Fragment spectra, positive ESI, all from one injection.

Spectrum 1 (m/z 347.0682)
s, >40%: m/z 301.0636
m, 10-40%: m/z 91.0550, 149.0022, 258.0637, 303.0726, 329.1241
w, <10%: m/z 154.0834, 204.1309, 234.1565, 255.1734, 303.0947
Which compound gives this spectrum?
Mass differences fit CH2O2 to 301.0636. By mass alone: 91.0550 C7H7+. Observed at 804 s.

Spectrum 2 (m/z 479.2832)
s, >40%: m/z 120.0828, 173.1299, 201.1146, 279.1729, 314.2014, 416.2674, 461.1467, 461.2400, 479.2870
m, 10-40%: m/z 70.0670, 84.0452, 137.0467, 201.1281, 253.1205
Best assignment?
By mass alone: 84.0452 C4H6NO+. Observed at 806 s.

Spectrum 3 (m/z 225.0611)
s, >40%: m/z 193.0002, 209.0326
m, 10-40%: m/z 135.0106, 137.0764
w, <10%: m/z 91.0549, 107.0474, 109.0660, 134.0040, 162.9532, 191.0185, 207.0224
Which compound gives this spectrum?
By mass alone: 109.0660 C7H9O+. Observed at 807 s.

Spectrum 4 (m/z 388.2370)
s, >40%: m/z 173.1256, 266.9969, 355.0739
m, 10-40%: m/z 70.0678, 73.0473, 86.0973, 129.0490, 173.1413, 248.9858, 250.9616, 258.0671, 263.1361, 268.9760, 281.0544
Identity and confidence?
By mass alone: 86.0973 C5H12N+. Observed at 807 s.

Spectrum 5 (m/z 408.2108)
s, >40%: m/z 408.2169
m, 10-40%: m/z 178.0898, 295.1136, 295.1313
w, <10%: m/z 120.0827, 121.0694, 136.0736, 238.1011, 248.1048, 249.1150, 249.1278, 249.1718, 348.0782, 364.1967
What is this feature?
Unassigned. Observed at 807 s.

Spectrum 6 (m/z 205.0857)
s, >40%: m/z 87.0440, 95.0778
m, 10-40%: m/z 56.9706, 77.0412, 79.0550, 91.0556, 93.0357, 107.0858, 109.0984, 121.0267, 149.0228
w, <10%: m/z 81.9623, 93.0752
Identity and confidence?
Tentative composition C12H13O3+. (p = 0.82). Observed at 808 s.
Assigned peaks: 79.0550 = C6H7+ | 87.0440 = C4H7O2+ | 107.0858 = C8H11+ | 149.0228 = C8H5O3+

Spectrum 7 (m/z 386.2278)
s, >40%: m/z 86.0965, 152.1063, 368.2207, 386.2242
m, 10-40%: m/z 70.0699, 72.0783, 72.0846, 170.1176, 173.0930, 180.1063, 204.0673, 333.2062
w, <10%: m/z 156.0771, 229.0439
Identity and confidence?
Ranked ion formulas (unconfirmed): C18H32N3O6+, score 0.63. The first would be C18H31N3O6 as [M+H]+. Under C18H32N3O6+: peaks explained: 368.2207 C18H30N3O5+, 204.0673 C11H10NO3+, 173.0930 C7H13N2O3+, 170.1176 C9H16NO2+, 156.0771 C6H10N3O2+, 152.1063 C9H14NO+, 86.0965 C5H12N+. Observed at 809 s.

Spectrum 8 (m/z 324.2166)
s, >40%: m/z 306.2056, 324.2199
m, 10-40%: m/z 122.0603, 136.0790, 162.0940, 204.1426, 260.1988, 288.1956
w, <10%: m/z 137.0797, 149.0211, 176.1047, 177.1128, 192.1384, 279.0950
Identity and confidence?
Mass differences fit H2O to 306.2056, 2 H2O to 288.1956. Ranked ion formulas (unconfirmed): C18H30NO4+, score 0.90. The first would be C18H29NO4 as [M+H]+. Under C18H30NO4+: fragments: 306.2056 C18H28NO3+, 288.1956 C18H26NO2+, 192.1384 C12H18NO+, 122.0603 C7H8NO+. Observed at 810 s.

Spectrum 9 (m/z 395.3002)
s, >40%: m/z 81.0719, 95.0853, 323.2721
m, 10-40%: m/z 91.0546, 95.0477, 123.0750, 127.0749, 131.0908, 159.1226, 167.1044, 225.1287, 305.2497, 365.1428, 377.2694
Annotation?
By mass alone: 95.0853 C7H11+, 91.0546 C7H7+. Observed at 810 s.

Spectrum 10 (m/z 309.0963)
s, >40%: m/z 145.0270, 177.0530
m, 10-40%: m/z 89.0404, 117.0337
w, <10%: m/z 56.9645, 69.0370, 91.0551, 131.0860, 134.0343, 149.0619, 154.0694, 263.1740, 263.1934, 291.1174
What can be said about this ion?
By mass alone: 131.0860 C10H11+, 91.0551 C7H7+. Observed at 812 s.

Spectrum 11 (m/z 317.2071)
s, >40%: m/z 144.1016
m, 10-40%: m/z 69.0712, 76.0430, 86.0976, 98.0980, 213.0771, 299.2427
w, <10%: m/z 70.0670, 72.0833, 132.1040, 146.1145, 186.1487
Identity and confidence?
By mass alone: 86.0976 C5H12N+, 69.0712 C5H9+. Ranked ion formulas (unconfirmed): C15H29N2O5+, score 0.11. Observed at 812 s.

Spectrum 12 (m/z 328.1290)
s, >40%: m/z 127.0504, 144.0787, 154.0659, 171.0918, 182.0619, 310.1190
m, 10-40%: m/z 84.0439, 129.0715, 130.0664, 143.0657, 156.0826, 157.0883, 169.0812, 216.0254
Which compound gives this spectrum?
Ion C17H18N3O4+, likely [M+H]+ of C17H17N3O4; structure open. (p = 0.81). Observed at 812 s.
Assigned peaks: 84.0439 = C4H6NO+ | 127.0504 = C5H7N2O2+ | 130.0664 = C9H8N+ | 154.0659 = C11H8N+ | 157.0883 = C11H11N+• | 171.0918 = C11H11N2+ | 310.1190 = C17H16N3O3+

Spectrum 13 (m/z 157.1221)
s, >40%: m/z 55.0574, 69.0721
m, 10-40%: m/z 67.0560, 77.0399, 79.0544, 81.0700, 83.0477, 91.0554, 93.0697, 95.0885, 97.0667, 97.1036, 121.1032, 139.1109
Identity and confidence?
Ion formula C9H17O2+; adduct and structure open. This scan alone may not settle the call. Much of the strong signal is not assigned to this ion. Observed at 814 s.

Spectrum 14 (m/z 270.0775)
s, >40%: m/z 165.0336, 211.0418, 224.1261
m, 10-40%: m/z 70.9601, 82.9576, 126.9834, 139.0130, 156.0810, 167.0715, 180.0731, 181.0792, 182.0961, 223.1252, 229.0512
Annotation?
By mass alone: 156.0810 C11H10N+. Observed at 816 s.

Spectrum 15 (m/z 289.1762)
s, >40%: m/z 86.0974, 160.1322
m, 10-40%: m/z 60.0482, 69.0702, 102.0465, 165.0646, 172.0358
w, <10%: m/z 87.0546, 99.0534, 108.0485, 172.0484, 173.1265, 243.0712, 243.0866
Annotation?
Tentative composition C13H25N2O5+. (p = 0.74). Observed at 817 s.
Assigned peaks: 69.0702 = C5H9+ | 86.0974 = C5H12N+ | 87.0546 = C3H7N2O+ | 102.0465 = C8H6+• | 160.1322 = C8H18NO2+ | 172.0358 = C7H8O5+•

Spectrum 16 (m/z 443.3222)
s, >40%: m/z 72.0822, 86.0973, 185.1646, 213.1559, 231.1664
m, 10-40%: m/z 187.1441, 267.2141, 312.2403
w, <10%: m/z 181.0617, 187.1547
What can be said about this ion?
Ion C22H43N4O5+, likely [M+H]+ of C22H42N4O5; structure open. Observed at 817 s.

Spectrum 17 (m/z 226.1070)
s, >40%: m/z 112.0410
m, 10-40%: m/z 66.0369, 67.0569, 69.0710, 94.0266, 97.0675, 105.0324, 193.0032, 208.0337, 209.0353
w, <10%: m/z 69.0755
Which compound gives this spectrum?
Tentative composition C11H16NO4+. Much of the strong signal is not assigned to this ion. Observed at 818 s.

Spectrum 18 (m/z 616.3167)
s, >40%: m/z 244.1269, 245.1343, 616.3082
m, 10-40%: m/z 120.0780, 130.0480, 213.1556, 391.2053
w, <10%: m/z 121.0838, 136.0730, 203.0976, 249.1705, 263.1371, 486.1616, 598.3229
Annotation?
Ion C30H43N6O8+, likely [M+H]+ of C30H42N6O8; structure open. Class: Polypeptides. What was isolated is the M+1 isotope of that ion. (p = 0.84). Observed at 818 s.

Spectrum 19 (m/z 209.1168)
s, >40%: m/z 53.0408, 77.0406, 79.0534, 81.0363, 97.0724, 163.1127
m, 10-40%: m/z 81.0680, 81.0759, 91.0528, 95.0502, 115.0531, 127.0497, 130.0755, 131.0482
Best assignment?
Ion formula C12H17O3+; adduct and structure open. Much of the strong signal is not assigned to this ion. Observed at 819 s.

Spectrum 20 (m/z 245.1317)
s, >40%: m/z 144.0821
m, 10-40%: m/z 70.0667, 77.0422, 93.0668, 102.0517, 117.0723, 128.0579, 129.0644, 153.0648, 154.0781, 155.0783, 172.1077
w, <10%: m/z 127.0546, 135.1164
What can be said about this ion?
By mass alone: 144.0821 C10H10N+, 135.1164 C10H15+, 127.0546 C10H7+. Observed at 820 s.

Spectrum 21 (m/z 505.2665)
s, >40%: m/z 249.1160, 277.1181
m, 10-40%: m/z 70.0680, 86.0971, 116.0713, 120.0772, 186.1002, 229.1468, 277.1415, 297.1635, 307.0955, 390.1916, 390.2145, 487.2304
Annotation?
By mass alone: 116.0713 C5H10NO2+, 86.0971 C5H12N+. Observed at 820 s.

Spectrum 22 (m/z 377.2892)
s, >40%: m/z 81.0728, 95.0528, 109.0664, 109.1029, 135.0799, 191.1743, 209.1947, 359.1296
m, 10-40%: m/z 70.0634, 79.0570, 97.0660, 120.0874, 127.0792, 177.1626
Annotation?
By mass alone: 97.0660 C6H9O+. Observed at 821 s.

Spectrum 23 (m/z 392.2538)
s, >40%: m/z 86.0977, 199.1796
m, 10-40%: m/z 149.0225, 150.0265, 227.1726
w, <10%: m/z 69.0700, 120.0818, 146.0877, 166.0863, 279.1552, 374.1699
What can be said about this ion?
By mass alone: 120.0818 C8H10N+, 69.0700 C5H9+. Observed at 821 s.

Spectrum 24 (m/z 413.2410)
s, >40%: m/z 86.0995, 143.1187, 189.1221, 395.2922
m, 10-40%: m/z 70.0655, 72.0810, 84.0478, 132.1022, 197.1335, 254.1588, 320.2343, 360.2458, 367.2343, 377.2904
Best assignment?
By mass alone: 143.1187 C7H15N2O+, 72.0810 C4H10N+, 70.0655 C4H8N+. Observed at 821 s.

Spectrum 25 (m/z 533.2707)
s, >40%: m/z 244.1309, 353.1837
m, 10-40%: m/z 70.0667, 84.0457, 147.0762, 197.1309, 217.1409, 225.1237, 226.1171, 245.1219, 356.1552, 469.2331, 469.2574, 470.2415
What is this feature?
Mass differences fit CH2O2 + H2O to 469.2574. By mass alone: 147.0762 C5H11N2O3+, 84.0457 C4H6NO+. Observed at 821 s.

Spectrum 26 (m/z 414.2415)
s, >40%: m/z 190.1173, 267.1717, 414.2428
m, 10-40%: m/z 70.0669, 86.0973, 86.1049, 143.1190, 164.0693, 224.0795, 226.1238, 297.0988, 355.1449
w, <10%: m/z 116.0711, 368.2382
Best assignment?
Mass differences fit CH2O2 to 368.2382. By mass alone: 143.1190 C7H15N2O+, 116.0711 C5H10NO2+, 86.0973 C5H12N+. Observed at 822 s.

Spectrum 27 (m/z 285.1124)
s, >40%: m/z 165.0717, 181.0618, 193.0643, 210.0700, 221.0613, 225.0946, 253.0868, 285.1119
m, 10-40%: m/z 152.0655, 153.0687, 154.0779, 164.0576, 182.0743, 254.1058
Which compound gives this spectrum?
Mass differences fit CH4O to 253.0868. Observed at 825 s.

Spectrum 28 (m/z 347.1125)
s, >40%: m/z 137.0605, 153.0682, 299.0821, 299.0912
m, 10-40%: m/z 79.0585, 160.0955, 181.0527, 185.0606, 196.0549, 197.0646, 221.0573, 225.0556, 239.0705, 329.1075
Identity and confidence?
Mass differences fit C6H10O5 to 185.0606. Observed at 825 s.

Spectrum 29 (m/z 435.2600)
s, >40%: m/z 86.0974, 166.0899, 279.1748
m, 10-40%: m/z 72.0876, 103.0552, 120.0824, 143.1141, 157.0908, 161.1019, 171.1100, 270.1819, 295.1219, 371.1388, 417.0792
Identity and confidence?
Ion formula C22H35N4O5+; adduct and structure open. This ion alone may not settle the call. Observed at 826 s.

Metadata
Source given for the study: vinegar
Mass spectrometer: Agilent 5977B,  TripleTOF5600
Material: commercial vinegar
Project: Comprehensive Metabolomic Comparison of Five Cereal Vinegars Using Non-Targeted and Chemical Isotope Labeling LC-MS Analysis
